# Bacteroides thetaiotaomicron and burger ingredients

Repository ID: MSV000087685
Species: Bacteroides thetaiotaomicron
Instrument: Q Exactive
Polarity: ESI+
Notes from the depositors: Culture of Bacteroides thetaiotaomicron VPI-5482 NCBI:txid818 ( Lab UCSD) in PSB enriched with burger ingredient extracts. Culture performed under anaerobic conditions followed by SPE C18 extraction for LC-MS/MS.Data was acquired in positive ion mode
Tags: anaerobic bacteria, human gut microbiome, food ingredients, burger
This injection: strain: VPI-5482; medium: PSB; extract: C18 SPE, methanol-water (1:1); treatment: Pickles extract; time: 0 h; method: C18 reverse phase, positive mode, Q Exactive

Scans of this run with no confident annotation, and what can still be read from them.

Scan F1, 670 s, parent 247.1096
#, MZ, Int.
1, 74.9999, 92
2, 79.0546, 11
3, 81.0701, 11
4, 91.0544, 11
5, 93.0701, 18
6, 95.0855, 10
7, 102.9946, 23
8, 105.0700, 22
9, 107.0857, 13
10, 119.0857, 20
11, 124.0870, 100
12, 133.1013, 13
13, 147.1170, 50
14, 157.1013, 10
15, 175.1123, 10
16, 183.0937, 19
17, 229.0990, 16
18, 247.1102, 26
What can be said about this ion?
Tentative composition C12H20ClO3+.
Peak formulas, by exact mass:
  247.1102 C12H20ClO3+ precursor
  229.0990 C12H18ClO2+ (H2O lost)
  183.0937 C11H16Cl+ (CH2O2 + H2O lost)
  175.1123 C12H15O+ (H5ClO2 lost)
  157.1013 C12H13+ (H7ClO3 lost)
  147.1170 C11H15+ (CH5ClO3 lost)
  133.1013 C10H13+ (C2H7ClO3 lost)
  119.0857 C9H11+ (C3H9ClO3 lost)
  107.0857 C8H11+ (C4H9ClO3 lost)
  105.0700 C8H9+ (C4H11ClO3 lost)
  102.9946 C4H4ClO+ (C8H16O2 lost)
  95.0855 C7H11+ (C5H9ClO3 lost)
  93.0701 C7H9+ (C5H11ClO3 lost)
  91.0544 C7H7+ (C5H13ClO3 lost)
  81.0701 C6H9+ (C6H11ClO3 lost)
  79.0546 C6H7+ (C6H13ClO3 lost)
  74.9999 C3H4Cl+ (C9H16O3 lost)

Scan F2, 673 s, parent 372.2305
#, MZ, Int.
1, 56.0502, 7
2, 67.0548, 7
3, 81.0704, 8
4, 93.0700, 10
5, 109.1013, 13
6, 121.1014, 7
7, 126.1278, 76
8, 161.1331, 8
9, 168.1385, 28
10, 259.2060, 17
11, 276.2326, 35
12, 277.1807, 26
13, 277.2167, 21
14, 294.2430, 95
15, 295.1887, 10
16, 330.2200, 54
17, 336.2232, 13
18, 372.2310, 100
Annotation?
Neutral losses: C2H2O to 330.2200. Small ions: 168.1385 C10H18NO+, 161.1331 C12H17+, 126.1278 C8H16N+, 121.1014 C9H13+, 109.1013 C8H13+, 93.0700 C7H9+, 81.0704 C6H9+, 67.0548 C5H7+.

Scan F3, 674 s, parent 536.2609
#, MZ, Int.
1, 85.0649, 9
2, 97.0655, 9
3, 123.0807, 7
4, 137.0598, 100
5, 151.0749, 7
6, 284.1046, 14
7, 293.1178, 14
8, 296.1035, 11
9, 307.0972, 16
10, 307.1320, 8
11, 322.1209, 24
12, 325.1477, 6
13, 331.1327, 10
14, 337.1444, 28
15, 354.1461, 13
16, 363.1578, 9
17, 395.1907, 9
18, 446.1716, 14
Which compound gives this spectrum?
Small ions: 123.0807 C8H11O+, 97.0655 C6H9O+, 85.0649 C5H9O+.

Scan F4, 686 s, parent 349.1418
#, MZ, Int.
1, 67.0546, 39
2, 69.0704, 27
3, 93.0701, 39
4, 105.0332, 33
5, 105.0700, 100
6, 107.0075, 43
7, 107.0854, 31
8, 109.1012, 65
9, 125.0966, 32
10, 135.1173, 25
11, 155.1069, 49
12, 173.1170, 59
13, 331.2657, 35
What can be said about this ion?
Likely formula C20H22O4 ([M+Na]+, ion C20H22NaO4+). This ion alone may not settle the call.
Peak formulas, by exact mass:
  173.1170 C9H17O3+ (C11H5NaO lost)
  155.1069 C9H15O2+ (C11H7NaO2 lost)
  135.1173 C10H15+
  125.0966 C8H13O+
  109.1012 C8H13+
  107.0854 C8H11+
  105.0700 C8H9+
  105.0332 C7H5O+
  93.0701 C7H9+
  69.0704 C5H9+
  67.0546 C5H7+

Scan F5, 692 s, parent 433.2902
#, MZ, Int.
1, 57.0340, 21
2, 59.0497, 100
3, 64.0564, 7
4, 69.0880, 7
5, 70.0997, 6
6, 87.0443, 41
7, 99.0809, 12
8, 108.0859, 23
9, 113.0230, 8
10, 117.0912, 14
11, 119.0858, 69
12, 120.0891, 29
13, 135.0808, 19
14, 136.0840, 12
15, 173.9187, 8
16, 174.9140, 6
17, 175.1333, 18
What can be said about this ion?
Small ions: 135.0808 C9H11O+, 119.0858 C9H11+, 117.0912 C6H13O2+, 113.0230 C5H5O3+, 99.0809 C6H11O+, 87.0443 C4H7O2+, 59.0497 C3H7O+, 57.0340 C3H5O+. Candidate ion formulas, none certain: C21H41N2O7+ (score 0.23, explains 76%).

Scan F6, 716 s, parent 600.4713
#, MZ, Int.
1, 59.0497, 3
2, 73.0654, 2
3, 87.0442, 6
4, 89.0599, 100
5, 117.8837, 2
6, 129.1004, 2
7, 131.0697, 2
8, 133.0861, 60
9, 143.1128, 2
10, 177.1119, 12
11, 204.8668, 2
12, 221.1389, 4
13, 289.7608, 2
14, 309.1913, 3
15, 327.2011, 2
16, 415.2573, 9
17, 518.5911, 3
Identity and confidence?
Likely Polidocanol, CCCCCCCCCCCCOCCOCCOCCOCCOCCOCCOCCOCCOCCO or a close isomer (C30H62O10, [M+NH4]+). Likely class: Organooxygen compounds.
Peak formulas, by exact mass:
  177.1119 C8H17O4+
  133.0861 C6H13O3+
  89.0599 C4H9O2+
  87.0442 C4H7O2+
Candidates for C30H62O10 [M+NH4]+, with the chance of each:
  0.85 Polidocanol, CCCCCCCCCCCCOCCOCCOCCOCCOCCOCCOCCOCCOCCO
  0.15 other

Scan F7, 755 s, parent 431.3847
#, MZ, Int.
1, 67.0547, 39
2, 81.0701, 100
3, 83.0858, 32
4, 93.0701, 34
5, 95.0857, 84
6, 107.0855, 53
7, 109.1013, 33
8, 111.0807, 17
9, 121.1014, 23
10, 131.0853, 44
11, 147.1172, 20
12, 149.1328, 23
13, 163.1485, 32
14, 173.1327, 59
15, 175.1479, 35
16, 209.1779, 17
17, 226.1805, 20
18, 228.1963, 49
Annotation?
Candidate ion formulas, none certain: C24H51N2O4+ (score 0.72, explains 100%). If C24H51N2O4+: fragment formulas: 228.1963 C13H26NO2+, 226.1805 C13H24NO2+, 175.1479 C13H19+, 173.1327 C13H17+, 163.1485 C12H19+, 149.1328 C11H17+, 147.1172 C11H15+, 131.0853 C10H11+, 121.1014 C9H13+, 111.0807 C7H11O+, 109.1013 C8H13+, 107.0855 C8H11+, 95.0857 C7H11+, 93.0701 C7H9+, 83.0858 C6H11+, 81.0701 C6H9+, 67.0547 C5H7+.

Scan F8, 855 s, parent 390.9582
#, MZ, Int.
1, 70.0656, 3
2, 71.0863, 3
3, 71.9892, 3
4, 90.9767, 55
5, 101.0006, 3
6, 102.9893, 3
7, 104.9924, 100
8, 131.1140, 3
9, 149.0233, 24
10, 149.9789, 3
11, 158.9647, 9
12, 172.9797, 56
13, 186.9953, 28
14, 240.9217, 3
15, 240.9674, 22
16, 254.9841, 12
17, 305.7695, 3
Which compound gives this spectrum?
Reads as inorganic or metal-containing ion.

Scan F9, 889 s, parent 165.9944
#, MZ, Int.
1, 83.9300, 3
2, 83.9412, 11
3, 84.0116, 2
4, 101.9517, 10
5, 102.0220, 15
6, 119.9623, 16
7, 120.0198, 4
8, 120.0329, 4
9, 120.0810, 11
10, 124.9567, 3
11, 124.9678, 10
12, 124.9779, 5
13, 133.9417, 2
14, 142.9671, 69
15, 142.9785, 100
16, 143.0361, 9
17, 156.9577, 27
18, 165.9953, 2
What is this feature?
Reads as inorganic or metal-containing ion.
